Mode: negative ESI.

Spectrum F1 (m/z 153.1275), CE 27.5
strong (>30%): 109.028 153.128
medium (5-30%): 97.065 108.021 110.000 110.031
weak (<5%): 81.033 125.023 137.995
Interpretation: Mass differences fit C4H8 to 97.065.

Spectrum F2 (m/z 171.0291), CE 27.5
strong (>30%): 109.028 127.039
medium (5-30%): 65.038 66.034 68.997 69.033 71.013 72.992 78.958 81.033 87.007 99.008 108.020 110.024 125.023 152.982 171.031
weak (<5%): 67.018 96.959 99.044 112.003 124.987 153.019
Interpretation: Mass differences fit CO2 to 127.039. By mass alone: 108.020 C4H2N3O-.

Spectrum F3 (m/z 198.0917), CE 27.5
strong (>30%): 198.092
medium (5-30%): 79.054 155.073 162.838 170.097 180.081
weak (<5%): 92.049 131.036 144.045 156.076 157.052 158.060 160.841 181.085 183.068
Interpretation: Mass differences fit H2O to 180.081, CO to 170.097. By mass alone: 157.052 C8H5N4-.

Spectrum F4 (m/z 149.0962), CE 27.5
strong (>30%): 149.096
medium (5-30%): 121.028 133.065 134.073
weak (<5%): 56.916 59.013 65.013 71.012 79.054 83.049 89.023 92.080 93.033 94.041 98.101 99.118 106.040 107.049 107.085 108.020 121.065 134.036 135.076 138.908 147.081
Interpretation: Mass differences fit C2H4 to 121.065, C2H2O to 107.085, C3H6 to 107.049, C4H8 to 93.033. By mass alone: 147.081 C10H11O-, 134.073 C7H8N3-, 99.118 C7H15-, 94.041 C4H4N3-.

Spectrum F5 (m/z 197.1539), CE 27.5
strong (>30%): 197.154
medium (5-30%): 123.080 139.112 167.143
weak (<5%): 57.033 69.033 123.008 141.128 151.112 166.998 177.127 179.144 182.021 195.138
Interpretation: Mass differences fit H2O to 179.144, CH2O to 167.143, C2H6O to 151.112.

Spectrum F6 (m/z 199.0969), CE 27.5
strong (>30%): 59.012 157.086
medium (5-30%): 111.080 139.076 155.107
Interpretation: Mass differences fit C2H2O to 157.086, C2H4O2 to 139.076.

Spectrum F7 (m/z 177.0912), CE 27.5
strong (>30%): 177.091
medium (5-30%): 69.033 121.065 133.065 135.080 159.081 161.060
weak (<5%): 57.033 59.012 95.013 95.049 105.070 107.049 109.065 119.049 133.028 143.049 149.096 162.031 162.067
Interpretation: Mass differences fit H2O to 159.081, CO to 149.096, C2H2O to 135.080.

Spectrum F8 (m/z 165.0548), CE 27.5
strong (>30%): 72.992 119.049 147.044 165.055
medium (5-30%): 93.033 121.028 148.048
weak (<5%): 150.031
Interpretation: Mass differences fit H2O to 147.044, CH2O2 to 119.049.

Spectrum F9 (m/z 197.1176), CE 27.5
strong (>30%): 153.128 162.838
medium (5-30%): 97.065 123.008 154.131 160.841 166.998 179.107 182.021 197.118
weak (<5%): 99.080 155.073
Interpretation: Mass differences fit H2O to 179.107, CO2 to 153.128.

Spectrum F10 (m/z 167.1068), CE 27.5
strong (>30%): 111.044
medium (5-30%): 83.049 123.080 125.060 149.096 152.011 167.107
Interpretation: Tentative composition C10H15O2-.

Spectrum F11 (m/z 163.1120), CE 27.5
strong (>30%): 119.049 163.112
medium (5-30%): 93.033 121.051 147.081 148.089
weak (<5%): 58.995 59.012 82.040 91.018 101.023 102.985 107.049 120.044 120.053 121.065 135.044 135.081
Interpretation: By mass alone: 148.089 C8H10N3-.

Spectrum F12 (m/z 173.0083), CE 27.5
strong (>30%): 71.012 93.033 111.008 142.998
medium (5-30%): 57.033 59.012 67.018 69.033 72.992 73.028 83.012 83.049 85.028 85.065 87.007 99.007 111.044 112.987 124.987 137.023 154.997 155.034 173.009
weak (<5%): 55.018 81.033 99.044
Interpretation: Composition C6H5O6-; not identified further.

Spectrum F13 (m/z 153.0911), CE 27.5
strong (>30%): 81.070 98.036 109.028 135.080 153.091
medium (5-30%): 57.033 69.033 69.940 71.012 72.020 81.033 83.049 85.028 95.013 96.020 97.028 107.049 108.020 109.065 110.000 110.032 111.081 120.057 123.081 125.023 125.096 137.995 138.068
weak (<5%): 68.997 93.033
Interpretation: Mass differences fit H2O to 135.080, CO to 125.096, C4H8 to 97.028, C5H8 to 85.028. By mass alone: 138.068 C6H8N3O-, 98.036 C3H4N3O-, 96.020 C3H2N3O-.

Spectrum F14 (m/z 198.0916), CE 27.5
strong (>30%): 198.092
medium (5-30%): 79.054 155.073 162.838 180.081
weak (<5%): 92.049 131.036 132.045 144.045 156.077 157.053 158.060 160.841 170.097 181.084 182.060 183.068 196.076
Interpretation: Mass differences fit H2O to 180.081, CO to 170.097.

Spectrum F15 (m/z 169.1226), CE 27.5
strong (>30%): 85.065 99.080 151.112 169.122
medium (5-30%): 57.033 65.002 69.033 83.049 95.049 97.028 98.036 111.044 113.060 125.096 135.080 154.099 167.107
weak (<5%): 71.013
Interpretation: Mass differences fit H2O to 151.112. By mass alone: 154.099 C7H12N3O-, 98.036 C3H4N3O-.

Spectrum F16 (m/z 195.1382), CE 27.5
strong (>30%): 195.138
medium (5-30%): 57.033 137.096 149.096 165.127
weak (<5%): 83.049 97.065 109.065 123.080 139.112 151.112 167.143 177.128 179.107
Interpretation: Mass differences fit H2O to 177.128, CO to 167.143, CH2O to 165.127, C2H6O to 149.096.

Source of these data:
Organism listed for the study: Citrus trifoliata
Acquired on: Q Exactive
Title: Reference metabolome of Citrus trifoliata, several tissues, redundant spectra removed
